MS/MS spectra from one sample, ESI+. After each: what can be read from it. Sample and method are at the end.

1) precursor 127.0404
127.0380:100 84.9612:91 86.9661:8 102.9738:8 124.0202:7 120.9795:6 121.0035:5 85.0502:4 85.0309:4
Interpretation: Likely inorganic or metal-containing ion. Observed at 80 s.

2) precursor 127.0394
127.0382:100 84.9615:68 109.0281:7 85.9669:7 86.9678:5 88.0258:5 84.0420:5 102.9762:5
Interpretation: Likely inorganic or metal-containing ion. Observed at 83 s.

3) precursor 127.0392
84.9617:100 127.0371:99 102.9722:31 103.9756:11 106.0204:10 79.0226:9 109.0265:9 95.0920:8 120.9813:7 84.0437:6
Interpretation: Likely inorganic or metal-containing ion. Observed at 97 s.

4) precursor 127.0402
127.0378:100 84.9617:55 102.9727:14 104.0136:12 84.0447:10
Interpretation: Best ion formula, uncertain: C6H7O3+. A better scan would help confirm this. Observed at 118 s.

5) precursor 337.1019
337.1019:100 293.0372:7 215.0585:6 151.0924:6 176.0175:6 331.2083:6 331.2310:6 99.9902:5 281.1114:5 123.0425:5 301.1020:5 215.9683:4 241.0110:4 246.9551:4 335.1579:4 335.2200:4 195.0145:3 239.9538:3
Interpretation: Best ion formula, uncertain: C18H18NaO5+. This ion alone may not settle the call. Observed at 139 s.

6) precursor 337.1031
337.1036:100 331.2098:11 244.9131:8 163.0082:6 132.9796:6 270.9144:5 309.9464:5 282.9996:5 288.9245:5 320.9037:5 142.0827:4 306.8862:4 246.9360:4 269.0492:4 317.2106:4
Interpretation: Best ion formula, uncertain: C18H18NaO5+. This ion alone may not settle the call. Observed at 140 s.

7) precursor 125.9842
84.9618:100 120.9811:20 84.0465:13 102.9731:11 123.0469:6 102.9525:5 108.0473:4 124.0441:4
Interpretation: Likely inorganic or metal-containing ion. Observed at 241 s.

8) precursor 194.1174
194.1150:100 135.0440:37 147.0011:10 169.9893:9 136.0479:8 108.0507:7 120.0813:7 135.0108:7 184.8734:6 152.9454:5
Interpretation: Losses from the precursor: C3H9N to 135.0440. Observed at 249 s.

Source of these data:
Acquired on: impact
Run type: blank
Method: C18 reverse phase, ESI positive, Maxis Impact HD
Study: Malawi Legume Study
